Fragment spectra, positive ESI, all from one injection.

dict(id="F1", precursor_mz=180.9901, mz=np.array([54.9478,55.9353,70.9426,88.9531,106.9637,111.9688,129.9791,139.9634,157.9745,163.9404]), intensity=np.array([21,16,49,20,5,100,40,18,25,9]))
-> Likely inorganic or metal-containing ion. Estimated probability 0.80. Eluted at 17.9 min.

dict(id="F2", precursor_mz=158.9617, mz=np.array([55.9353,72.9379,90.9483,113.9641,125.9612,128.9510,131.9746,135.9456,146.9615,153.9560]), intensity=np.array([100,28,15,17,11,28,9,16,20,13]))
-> Likely inorganic or metal-containing ion. Estimated probability 0.80. Eluted at 18.0 min.

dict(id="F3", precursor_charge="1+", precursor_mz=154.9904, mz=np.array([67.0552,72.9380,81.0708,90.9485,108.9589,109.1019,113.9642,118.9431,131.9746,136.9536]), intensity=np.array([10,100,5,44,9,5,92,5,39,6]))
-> Likely inorganic or metal-containing ion. Estimated probability 0.80. Eluted at 17.9 min.

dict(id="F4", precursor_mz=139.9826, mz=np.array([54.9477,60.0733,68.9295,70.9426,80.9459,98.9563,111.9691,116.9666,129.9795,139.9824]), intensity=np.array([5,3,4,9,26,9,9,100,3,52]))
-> Likely inorganic or metal-containing ion. Estimated probability 0.80. Eluted at 17.9 min.

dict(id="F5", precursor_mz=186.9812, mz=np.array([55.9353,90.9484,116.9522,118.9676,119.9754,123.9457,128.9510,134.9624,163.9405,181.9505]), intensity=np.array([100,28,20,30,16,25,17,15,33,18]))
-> Likely inorganic or metal-containing ion. Estimated probability 0.80. Eluted at 17.9 min.

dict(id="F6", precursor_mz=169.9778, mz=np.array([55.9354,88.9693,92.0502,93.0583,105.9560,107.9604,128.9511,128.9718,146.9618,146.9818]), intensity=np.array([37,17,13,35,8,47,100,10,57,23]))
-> Likely inorganic or metal-containing ion. Estimated probability 0.80. Eluted at 17.9 min.

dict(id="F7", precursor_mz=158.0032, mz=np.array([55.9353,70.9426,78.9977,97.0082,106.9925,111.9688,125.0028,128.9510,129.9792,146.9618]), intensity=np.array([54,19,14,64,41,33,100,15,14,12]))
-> No confident match or formula. Eluted at 18.0 min.

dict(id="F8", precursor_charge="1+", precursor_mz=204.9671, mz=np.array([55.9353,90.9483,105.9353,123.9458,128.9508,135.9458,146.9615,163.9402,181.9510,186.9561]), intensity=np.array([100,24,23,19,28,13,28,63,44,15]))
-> Likely inorganic or metal-containing ion. Estimated probability 0.80. Eluted at 18.0 min.

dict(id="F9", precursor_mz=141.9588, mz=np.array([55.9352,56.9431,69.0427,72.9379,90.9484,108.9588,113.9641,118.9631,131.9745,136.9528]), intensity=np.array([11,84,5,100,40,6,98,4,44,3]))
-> Likely inorganic or metal-containing ion. Estimated probability 0.80. Eluted at 17.9 min.

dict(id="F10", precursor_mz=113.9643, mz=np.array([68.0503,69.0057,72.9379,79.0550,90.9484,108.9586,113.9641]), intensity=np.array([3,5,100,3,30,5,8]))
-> Probably not a sample metabolite as such: iron adduct ion, FeC2H4NO+. Estimated probability 0.97. Eluted at 17.9 min.

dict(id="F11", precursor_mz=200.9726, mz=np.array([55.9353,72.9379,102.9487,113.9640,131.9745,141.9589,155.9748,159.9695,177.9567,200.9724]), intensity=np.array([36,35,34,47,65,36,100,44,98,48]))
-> Likely inorganic or metal-containing ion. Estimated probability 0.80. Eluted at 17.9 min.

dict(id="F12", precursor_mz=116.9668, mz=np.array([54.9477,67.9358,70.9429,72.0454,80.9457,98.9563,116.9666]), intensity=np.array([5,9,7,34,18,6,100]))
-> Neutral losses: H2O to 98.9563, 2 H2O to 80.9457. Eluted at 17.9 min.

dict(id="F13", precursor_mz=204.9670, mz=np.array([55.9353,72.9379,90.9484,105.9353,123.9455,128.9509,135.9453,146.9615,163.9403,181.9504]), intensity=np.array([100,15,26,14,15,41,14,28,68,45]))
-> Likely inorganic or metal-containing ion. Estimated probability 0.80. Eluted at 17.9 min.

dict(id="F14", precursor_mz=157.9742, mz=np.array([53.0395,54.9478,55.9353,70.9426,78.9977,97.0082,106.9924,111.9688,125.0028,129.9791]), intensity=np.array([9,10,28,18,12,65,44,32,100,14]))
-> Neutral losses: CO to 129.9791, CH2O2 to 111.9688. Eluted at 18.0 min.

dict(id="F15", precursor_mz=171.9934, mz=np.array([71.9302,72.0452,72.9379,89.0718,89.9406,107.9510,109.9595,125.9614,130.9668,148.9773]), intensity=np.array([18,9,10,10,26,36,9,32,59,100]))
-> Likely inorganic or metal-containing ion. Estimated probability 0.80. Eluted at 17.9 min.

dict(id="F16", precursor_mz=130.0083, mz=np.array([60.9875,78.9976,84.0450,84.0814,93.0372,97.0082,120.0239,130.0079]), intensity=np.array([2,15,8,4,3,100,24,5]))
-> Probably not a sample metabolite as such: aluminium adduct ion, AlC3H5NO3+. Estimated probability 0.52. Eluted at 18.0 min.

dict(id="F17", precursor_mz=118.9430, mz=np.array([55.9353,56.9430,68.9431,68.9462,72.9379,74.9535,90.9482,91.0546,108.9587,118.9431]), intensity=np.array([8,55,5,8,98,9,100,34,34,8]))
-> Likely inorganic or metal-containing ion. Estimated probability 0.80. Eluted at 17.9 min.

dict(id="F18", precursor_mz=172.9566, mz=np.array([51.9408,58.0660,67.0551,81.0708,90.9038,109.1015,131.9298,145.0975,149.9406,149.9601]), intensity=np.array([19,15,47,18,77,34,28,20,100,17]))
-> Probably not a sample metabolite as such: iron adduct ion, FeC4H6N2Cl+. A better scan would help confirm this. Estimated probability 0.91. Eluted at 17.9 min.

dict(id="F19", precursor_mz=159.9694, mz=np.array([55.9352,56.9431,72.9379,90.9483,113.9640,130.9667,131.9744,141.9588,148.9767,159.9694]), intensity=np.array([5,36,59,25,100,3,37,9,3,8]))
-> Likely inorganic or metal-containing ion. Estimated probability 0.80. Eluted at 17.9 min.

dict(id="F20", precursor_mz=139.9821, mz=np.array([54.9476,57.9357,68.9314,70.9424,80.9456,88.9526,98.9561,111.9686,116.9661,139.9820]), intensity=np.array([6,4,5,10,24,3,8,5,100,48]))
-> Likely inorganic or metal-containing ion. Estimated probability 0.80. Eluted at 18.0 min.

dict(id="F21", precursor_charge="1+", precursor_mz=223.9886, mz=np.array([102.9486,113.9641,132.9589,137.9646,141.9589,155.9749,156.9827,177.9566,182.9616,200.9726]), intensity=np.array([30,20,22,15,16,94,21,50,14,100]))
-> Likely inorganic or metal-containing ion. Estimated probability 0.80. Eluted at 17.9 min.

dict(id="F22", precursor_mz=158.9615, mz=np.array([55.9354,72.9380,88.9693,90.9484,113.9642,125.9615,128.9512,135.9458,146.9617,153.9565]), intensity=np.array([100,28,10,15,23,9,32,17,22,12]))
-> Likely inorganic or metal-containing ion. Estimated probability 0.80. Eluted at 17.9 min.

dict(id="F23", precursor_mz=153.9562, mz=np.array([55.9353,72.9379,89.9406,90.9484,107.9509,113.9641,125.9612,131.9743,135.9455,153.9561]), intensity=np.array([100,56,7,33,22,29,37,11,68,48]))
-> Likely inorganic or metal-containing ion. Estimated probability 0.80. Eluted at 18.0 min.

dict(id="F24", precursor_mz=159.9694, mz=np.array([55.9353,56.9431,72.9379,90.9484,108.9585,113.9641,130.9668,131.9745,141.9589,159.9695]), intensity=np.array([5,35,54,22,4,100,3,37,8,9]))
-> Likely inorganic or metal-containing ion. Estimated probability 0.80. Eluted at 18.0 min.

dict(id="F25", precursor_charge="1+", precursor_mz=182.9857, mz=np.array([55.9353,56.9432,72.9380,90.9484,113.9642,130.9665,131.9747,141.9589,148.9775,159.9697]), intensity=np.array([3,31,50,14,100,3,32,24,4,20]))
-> Likely inorganic or metal-containing ion. Estimated probability 0.80. Eluted at 17.9 min.

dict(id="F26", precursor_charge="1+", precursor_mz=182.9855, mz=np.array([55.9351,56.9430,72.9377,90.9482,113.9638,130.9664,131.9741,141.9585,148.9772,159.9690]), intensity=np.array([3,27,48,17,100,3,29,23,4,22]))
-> Likely inorganic or metal-containing ion. Estimated probability 0.80. Eluted at 18.0 min.

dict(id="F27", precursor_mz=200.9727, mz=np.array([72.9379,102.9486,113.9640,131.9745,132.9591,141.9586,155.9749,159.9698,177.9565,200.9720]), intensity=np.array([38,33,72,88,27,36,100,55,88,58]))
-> Likely inorganic or metal-containing ion. Estimated probability 0.80. Eluted at 18.0 min.

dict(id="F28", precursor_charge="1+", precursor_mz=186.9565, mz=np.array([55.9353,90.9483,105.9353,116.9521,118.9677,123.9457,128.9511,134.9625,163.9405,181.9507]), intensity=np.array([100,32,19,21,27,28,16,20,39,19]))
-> Likely inorganic or metal-containing ion. Estimated probability 0.80. Eluted at 17.9 min.

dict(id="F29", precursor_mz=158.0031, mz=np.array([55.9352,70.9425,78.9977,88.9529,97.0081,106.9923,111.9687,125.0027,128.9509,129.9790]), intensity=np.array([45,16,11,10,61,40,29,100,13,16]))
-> No confident match or formula. Eluted at 17.9 min.

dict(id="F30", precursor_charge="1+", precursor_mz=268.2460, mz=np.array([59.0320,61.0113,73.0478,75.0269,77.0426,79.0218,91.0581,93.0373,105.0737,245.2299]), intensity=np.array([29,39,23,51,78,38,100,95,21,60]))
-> No confident match or formula. Eluted at 17.9 min.

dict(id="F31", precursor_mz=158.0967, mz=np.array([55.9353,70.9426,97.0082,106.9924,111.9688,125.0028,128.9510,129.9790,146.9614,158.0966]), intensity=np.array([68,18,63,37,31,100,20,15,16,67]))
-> No confident match or formula. Eluted at 17.9 min.

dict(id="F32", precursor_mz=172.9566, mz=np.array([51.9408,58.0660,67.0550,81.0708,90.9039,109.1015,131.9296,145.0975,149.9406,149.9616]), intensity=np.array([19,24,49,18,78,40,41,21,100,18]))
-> Probably not a sample metabolite as such: iron adduct ion, FeC4H6N2Cl+. Estimated probability 0.93. Eluted at 18.0 min.

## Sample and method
Mass spectrometer: Q Exactive
Run type: pooled QC
Title: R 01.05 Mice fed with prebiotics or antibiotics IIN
